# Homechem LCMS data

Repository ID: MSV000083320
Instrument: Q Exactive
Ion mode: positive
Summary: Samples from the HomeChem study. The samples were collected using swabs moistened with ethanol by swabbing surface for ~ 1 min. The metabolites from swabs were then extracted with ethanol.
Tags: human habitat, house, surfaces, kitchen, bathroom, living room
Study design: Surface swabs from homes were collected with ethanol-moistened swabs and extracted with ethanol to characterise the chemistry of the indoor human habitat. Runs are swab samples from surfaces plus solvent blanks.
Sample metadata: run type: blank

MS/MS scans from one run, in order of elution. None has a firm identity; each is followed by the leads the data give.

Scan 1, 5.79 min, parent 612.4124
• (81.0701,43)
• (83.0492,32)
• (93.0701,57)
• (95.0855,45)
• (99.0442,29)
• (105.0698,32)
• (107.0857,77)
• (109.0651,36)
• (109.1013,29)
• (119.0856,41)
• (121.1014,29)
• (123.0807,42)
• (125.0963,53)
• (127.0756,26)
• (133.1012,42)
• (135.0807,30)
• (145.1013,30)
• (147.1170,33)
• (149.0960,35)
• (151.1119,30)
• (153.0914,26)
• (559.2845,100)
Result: Likely formula C33H54O9 ([M+NH4]+, ion C33H58NO9+). (p = 0.74).
Peaks:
- m/z 153.0914 C9H13O2+
- m/z 151.1119 C10H15O+
- m/z 127.0756 C7H11O2+
- m/z 119.0856 C9H11+
- m/z 109.1013 C8H13+
- m/z 109.0651 C7H9O+
- m/z 107.0857 C8H11+
- m/z 105.0698 C8H9+
- m/z 99.0442 C5H7O2+
- m/z 95.0855 C7H11+
- m/z 93.0701 C7H9+
- m/z 83.0492 C5H7O+
- m/z 81.0701 C6H9+

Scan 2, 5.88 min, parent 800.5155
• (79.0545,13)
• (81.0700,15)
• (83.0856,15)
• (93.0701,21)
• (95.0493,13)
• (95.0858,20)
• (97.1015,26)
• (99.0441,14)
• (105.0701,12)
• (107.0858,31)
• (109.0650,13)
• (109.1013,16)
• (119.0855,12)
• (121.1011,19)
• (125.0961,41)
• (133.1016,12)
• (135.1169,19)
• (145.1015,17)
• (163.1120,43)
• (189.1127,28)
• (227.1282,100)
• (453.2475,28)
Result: [M+NH4]+ of C42H70O13; a weak lead is CCC(O)CC1CCC(C(C)C(=O)OC(C)CC2CCC(C(C)C(=O)OC(CC)CC3CCC(C(C)C(=O)OC(C)CC4CCC(C(C)C(=O)O)O4)O3)O2)O1 or something close to it. (p = 0.50).
Peaks:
- m/z 453.2475 C24H37O8+
- m/z 227.1282 C12H19O4+
- m/z 189.1127 C9H17O4+
- m/z 163.1120 C11H15O+
- m/z 135.1169 C10H15+
- m/z 119.0855 C9H11+
- m/z 109.1013 C8H13+
- m/z 109.0650 C7H9O+
- m/z 107.0858 C8H11+
- m/z 105.0701 C8H9+
- m/z 99.0441 C5H7O2+
- m/z 97.1015 C7H13+
- m/z 95.0858 C7H11+
- m/z 95.0493 C6H7O+
- m/z 93.0701 C7H9+
- m/z 83.0856 C6H11+
- m/z 81.0700 C6H9+
- m/z 79.0545 C6H7+

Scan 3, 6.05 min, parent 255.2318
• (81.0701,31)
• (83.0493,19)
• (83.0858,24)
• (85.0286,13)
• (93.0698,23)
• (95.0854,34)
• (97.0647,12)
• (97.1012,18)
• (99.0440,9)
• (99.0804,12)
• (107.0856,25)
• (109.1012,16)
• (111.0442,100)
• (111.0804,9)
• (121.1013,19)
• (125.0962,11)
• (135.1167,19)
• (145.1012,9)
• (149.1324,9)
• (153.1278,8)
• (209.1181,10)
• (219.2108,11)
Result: Ion formula C16H31O2+; adduct and structure open. (p = 1.00).
Peaks:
- m/z 219.2108 C16H27+
- m/z 153.1278 C10H17O+
- m/z 135.1167 C10H15+
- m/z 111.0804 C7H11O+
- m/z 109.1012 C8H13+
- m/z 107.0856 C8H11+
- m/z 99.0804 C6H11O+
- m/z 99.0440 C5H7O2+
- m/z 97.1012 C7H13+
- m/z 97.0647 C6H9O+
- m/z 95.0854 C7H11+
- m/z 93.0698 C7H9+
- m/z 85.0286 C4H5O2+
- m/z 83.0858 C6H11+
- m/z 83.0493 C5H7O+
- m/z 81.0701 C6H9+

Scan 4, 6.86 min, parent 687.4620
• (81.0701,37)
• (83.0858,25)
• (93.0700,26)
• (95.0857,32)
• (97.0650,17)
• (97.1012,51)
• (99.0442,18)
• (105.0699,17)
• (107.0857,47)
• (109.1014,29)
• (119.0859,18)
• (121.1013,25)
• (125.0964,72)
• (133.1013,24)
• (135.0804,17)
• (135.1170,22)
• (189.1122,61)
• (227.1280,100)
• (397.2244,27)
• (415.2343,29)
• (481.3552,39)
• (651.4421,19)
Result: Mass differences fit 2 H2O to 651.4421. Low-mass fragments fit 135.1170 C10H15+, 119.0859 C9H11+, 109.1014 C8H13+, 107.0857 C8H11+, 105.0699 C8H9+, 99.0442 C5H7O2+, 97.1012 C7H13+, 97.0650 C6H9O+, 95.0857 C7H11+, 93.0700 C7H9+, 83.0858 C6H11+, 81.0701 C6H9+. Candidate ion formulas, none certain: C37H68O9P+, score 0.23.

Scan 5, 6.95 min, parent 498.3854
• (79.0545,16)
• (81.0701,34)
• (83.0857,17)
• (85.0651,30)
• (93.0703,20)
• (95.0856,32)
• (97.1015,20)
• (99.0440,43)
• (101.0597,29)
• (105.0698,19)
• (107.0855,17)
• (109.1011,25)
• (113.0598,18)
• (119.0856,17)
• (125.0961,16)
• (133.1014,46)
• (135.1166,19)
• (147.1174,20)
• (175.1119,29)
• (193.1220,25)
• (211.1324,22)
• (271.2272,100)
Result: Low-mass fragments fit 135.1166 C10H15+, 119.0856 C9H11+, 113.0598 C6H9O2+, 109.1011 C8H13+, 107.0855 C8H11+, 105.0698 C8H9+, 101.0597 C5H9O2+, 97.1015 C7H13+, 95.0856 C7H11+, 93.0703 C7H9+, 85.0651 C5H9O+, 83.0857 C6H11+, 81.0701 C6H9+, 79.0545 C6H7+.

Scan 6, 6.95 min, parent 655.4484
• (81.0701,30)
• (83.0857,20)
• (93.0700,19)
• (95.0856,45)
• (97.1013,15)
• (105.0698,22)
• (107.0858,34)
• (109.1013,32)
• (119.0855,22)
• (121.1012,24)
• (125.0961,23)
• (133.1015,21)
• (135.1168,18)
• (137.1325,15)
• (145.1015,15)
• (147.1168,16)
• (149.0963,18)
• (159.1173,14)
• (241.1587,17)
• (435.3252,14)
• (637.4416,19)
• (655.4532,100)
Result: Low-mass fragments fit 159.1173 C12H15+, 137.1325 C10H17+, 135.1168 C10H15+, 119.0855 C9H11+, 109.1013 C8H13+, 107.0858 C8H11+, 105.0698 C8H9+, 97.1013 C7H13+, 95.0856 C7H11+, 93.0700 C7H9+, 83.0857 C6H11+, 81.0701 C6H9+. Candidate ion formulas, none certain: C40H64O5P+, score 0.32; C42H59N2O4+, score 0.09.

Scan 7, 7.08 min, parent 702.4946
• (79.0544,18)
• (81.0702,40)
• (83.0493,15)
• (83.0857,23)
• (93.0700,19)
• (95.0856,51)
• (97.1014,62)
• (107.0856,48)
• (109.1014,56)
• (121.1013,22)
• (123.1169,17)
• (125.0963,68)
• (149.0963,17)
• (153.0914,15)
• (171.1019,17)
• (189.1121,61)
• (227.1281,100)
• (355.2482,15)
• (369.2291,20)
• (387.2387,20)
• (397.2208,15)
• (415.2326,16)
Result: Candidate ion formulas, none certain: C41H68NO8+, score 0.80. The first would be C41H67NO8 as [M+H]+. Under C41H68NO8+: fragment formulas: 415.2326 C21H35O8+, 397.2208 C21H33O7+, 387.2387 C20H35O7+, 369.2291 C20H33O6+, 355.2482 C20H35O5+, 227.1281 C12H19O4+, 189.1121 C9H17O4+, 171.1019 C9H15O3+, 153.0914 C9H13O2+, 123.1169 C9H15+, 109.1014 C8H13+, 107.0856 C8H11+, 97.1014 C7H13+, 95.0856 C7H11+, 93.0700 C7H9+, 83.0857 C6H11+, 83.0493 C5H7O+, 81.0702 C6H9+, 79.0544 C6H7+.

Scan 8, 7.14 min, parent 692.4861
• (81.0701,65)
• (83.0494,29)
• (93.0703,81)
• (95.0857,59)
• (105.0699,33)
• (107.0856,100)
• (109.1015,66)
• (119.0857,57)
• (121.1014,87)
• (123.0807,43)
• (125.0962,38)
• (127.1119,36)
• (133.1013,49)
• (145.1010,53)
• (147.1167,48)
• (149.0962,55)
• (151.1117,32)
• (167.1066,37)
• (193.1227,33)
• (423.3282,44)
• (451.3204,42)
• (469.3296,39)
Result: Candidate ion formulas, none certain: C36H71NO9P+, score 0.71; C38H66N3O8+, score 0.17; C43H66NO6+, score 0.10. The first would be C36H70NO9P as [M+H]+. Under C36H71NO9P+: peaks explained: 469.3296 C23H50O7P+, 451.3204 C23H48O6P+, 193.1227 C12H17O2+, 167.1066 C10H15O2+, 151.1117 C10H15O+, 127.1119 C8H15O+, 119.0857 C9H11+, 109.1015 C8H13+, 107.0856 C8H11+, 105.0699 C8H9+, 95.0857 C7H11+, 93.0703 C7H9+, 83.0494 C5H7O+, 81.0701 C6H9+.
